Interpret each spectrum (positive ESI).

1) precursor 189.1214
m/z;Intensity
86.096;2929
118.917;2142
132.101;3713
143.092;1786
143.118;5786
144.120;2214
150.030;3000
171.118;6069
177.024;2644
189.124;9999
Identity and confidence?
Composition C8H17N2O3+; not identified further. This scan alone may not settle the call. RT = 0.8 min

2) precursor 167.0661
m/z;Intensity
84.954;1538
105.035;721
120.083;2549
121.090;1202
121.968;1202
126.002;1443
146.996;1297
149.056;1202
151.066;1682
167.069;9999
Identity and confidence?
Ion formula probably C7H12NaO3+. This ion alone may not settle the call. RT = 0.8 min

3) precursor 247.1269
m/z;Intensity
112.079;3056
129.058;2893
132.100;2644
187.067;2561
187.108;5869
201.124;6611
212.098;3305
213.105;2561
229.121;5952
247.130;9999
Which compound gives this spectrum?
Ion formula probably C10H19N2O5+. This scan alone may not settle the call. Much of the strong signal is not assigned to this ion. RT = 0.8 min

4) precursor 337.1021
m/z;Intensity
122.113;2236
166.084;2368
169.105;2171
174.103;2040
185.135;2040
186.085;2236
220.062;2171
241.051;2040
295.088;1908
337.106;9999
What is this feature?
Ion formula probably C18H18NaO5+. This ion alone may not settle the call. Much of the strong signal is not assigned to this ion. RT = 0.9 min

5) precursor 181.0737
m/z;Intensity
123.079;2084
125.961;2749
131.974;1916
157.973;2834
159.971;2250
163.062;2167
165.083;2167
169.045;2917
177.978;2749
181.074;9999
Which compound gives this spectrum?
Ion formula probably C7H9N4O2+. This scan alone may not settle the call. Much of the strong signal is not assigned to this ion. RT = 0.9 min

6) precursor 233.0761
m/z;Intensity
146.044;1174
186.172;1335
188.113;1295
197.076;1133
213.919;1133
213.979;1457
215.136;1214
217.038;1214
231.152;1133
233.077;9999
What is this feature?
Ion formula probably C11H14NaO4+. This ion alone may not settle the call. Much of the strong signal is not assigned to this ion. RT = 1.0 min

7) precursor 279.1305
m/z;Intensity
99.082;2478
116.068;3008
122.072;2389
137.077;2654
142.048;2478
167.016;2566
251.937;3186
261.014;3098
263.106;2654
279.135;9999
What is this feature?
Ion formula probably C14H19N2O4+. This scan alone may not settle the call. Much of the strong signal is not assigned to this ion. RT = 1.0 min

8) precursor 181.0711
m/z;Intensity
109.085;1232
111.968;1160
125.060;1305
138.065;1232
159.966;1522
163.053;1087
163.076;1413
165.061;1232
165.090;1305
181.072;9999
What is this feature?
Ion formula probably C7H9N4O2+. RT = 1.0 min

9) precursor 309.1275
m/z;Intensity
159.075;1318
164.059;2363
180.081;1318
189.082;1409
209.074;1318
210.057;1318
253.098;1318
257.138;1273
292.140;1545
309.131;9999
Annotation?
Ion formula probably C14H22NaO6+. This ion alone may not settle the call. RT = 1.1 min

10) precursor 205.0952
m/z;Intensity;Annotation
144.081;553;C10H10N+ (CH3NO2 lost)
146.060;2229;C9H8NO+ (C2H5NO lost)
147.062;669;
159.090;693;C10H11N2+ tryptophan immonium
162.076;405;
170.062;768;
188.070;9999;C11H10NO2+ (NH3 lost)
189.075;2114;
197.015;338;
205.097;3161;precursor
What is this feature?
[M+H]+ of C11H12N2O2, probably Tryptophan, NC(Cc1c[nH]c2ccccc12)C(=O)O. Likely class: Indoles and derivatives. RT = 1.1 min.
Possible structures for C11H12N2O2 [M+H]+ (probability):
Tryptophan, NC(Cc1c[nH]c2ccccc12)C(=O)O: 81%
something else: 19%

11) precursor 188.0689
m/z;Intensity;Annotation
117.070;380;C9H9+ (C2HNO2 lost)
118.064;664;C8H8N+ (C3H2O2 lost)
144.082;1222;C10H10N+ (CO2 lost)
144.120;403;
145.073;344;
146.060;2812;C9H8NO+ (C2H2O lost)
147.064;878;
169.113;415;
170.060;392;C11H8NO+ (H2O lost)
188.072;9999;precursor
Best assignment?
Ion formula probably C11H10NO2+. RT = 1.2 min

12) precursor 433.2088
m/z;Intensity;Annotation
185.168;4914;
188.072;9999;C11H10NO2+
189.080;2759;
205.097;9569;C11H13N2O2+
206.100;7670;
213.174;2759;
233.088;2932;C7H13N4O5+
244.097;3017;C14H14NO3+
298.152;3276;
388.825;3794;
Which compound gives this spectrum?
Likely formula C21H28N4O6 ([M+H]+, ion C21H29N4O6+). This scan alone may not settle the call. RT = 1.2 min

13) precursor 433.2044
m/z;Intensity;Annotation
146.061;1333;C9H8NO+
170.059;1216;
170.092;1529;C7H12N3O2+
188.070;5883;C11H10NO2+
205.098;9999;C11H13N2O2+
206.088;2196;
250.151;1451;
411.654;1412;
415.206;1412;
431.265;1686;
Annotation?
Likely formula C21H28N4O6 ([M+H]+, ion C21H29N4O6+). This scan alone may not settle the call. RT = 1.3 min

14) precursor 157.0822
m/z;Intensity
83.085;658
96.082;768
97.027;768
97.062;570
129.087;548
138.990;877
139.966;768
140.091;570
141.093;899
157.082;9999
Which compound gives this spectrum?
Ion formula probably C6H14NaO3+. This ion alone may not settle the call. RT = 1.3 min

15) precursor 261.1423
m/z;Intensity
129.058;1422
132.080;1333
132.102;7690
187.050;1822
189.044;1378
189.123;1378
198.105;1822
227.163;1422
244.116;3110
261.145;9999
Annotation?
Composition C11H21N2O5+; not identified further. This scan alone may not settle the call. RT = 1.3 min

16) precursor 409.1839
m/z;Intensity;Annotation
118.063;1904;
183.098;2041;
188.042;2585;
188.071;9999;C11H10NO2+
205.097;7416;C11H13N2O2+
205.136;3401;C12H17N2O+
210.077;2245;C10H12NO4+
251.123;3742;
296.324;3606;
392.106;2109;
What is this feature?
Ion formula probably C22H25N4O4+. This scan alone may not settle the call. RT = 1.3 min

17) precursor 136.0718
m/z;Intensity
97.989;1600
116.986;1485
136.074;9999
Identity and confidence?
Ion formula probably C6H11NNaO+. This scan alone may not settle the call. RT = 1.3 min

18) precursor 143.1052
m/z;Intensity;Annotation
81.066;1512;
83.085;1317;C6H11+ (C2H4O2 lost)
97.100;3415;C7H13+ (CH2O2 lost)
98.105;1317;
107.087;1463;C8H11+ (2 H2O lost)
124.929;1366;
125.058;1463;
125.096;7802;C8H13O+ (H2O lost)
126.100;1317;
143.107;9999;precursor
What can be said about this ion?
Likely formula C8H14O2 ([M+H]+, ion C8H15O2+). This scan alone may not settle the call. RT = 1.3 min.
Possible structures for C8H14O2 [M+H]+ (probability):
gamma-Octanolactone, CCCCC1CCC(=O)O1: 9%
3,6-Octanedione, CCC(=O)CCC(=O)CC: 4%
6-methylheptane-2,5-dione, CC(=O)CCC(=O)C(C)C: 3%
3-methylheptane-2,6-dione, CC(=O)CCC(C)C(C)=O: 3%
2,5-Octanedione, CCCC(=O)CCC(C)=O: 3%
something else: 78%

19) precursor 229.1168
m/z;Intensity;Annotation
116.070;4814;C5H10NO2+
118.087;5185;C5H12NO2+
138.091;3332;C8H12NO+ (C2H5NO3 lost)
149.061;3332;C9H9O2+ (CH8N2O2 lost)
166.083;3610;
183.028;3239;
183.112;8334;C9H15N2O2+ (CH2O2 lost)
184.107;4814;
203.107;3518;
229.117;9999;precursor
Annotation?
Tentatively Pyroglutamylvaline, CC(C)C(NC(=O)C1CCC(=O)N1)C(=O)O or a related isomer (C10H16N2O4, [M+H]+). This scan alone may not settle the call. RT = 1.3 min.
Possible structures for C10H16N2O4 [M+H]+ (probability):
Pyroglutamylvaline, CC(C)C(NC(=O)C1CCC(=O)N1)C(=O)O: 35%
something else: 65%

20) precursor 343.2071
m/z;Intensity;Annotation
86.092;759;
105.028;1139;
114.090;1645;
127.005;1012;
162.038;823;
163.075;981;C10H11O2+
183.098;9999;C8H16NaO3+
184.084;823;
222.078;949;
318.127;949;
Annotation?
Composition C16H32NaO6+; not identified further. This scan alone may not settle the call. RT = 1.4 min

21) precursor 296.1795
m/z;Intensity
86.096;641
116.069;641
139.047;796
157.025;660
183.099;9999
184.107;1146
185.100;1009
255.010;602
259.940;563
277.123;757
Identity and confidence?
Small ions: 116.069 C5H10NO2+, 86.096 C5H12N+. Formula: undetermined. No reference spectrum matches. RT = 1.4 min

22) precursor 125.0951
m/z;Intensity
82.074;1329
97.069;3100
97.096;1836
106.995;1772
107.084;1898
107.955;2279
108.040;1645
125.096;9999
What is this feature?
Ion formula probably C8H13O+. RT = 1.4 min

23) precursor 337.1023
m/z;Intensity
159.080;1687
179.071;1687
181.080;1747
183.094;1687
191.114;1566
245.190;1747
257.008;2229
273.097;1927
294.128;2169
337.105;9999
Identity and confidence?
Ion formula probably C18H18NaO5+. This ion alone may not settle the call. Much of the strong signal is not assigned to this ion. RT = 1.4 min

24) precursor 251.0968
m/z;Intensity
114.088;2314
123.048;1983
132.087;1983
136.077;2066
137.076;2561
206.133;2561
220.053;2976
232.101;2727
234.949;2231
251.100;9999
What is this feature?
Ion formula probably C10H16N2NaO4+. This ion alone may not settle the call. Much of the strong signal is not assigned to this ion. RT = 1.4 min

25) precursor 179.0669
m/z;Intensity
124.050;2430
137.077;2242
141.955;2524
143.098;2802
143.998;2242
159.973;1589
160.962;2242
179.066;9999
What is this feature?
Ion formula probably C8H12NaO3+. This ion alone may not settle the call. RT = 1.5 min

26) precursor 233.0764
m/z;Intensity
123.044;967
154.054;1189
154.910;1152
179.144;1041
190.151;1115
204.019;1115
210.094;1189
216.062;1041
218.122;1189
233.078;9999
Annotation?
Ion formula probably C11H14NaO4+. This scan alone may not settle the call. RT = 1.5 min

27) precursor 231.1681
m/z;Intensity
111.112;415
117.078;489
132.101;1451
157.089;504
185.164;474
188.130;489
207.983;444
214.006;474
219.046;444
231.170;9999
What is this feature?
Ion formula probably C11H23N2O3+. This scan alone may not settle the call. RT = 1.6 min

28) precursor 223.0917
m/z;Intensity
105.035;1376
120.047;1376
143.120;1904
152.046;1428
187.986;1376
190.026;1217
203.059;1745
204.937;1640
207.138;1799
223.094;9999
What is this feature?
Ion formula probably C10H16NaO4+. This scan alone may not settle the call. RT = 1.9 min

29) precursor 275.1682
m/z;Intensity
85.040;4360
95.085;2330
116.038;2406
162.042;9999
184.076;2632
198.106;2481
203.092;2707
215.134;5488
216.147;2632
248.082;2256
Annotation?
Small ions: 85.040 C3H5N2O+. Formula: undetermined. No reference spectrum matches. RT = 1.9 min

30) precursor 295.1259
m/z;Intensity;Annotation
86.096;1083;C5H12N+
120.081;5590;C8H10N+
121.083;1005;
136.077;3042;C8H10NO+
166.085;6830;C9H12NO2+
232.096;1546;C13H14NO3+ (CH5NO2 lost)
237.143;928;
239.116;928;
278.099;1211;C14H16NO5+ (NH3 lost)
295.129;9999;precursor
Which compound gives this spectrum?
Tentatively Glutamylphenylalanine, NC(CCC(=O)NC(Cc1ccccc1)C(=O)O)C(=O)O (C14H18N2O5, [M+H]+). Likely class: Carboxylic acids and derivatives. RT = 1.9 min.
Possible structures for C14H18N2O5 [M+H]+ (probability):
Glutamylphenylalanine, NC(CCC(=O)NC(Cc1ccccc1)C(=O)O)C(=O)O: 58%
something else: 42%

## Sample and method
Source: Homo sapiens
Mass spectrometer: maXis
Study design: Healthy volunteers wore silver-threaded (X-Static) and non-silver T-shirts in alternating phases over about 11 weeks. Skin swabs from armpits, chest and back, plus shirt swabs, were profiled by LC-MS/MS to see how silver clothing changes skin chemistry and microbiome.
Material: skin swab, chest
Clinical group: healthy
Time: Week 4
Method: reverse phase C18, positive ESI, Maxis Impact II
Project: Lululemon clothes study
Repository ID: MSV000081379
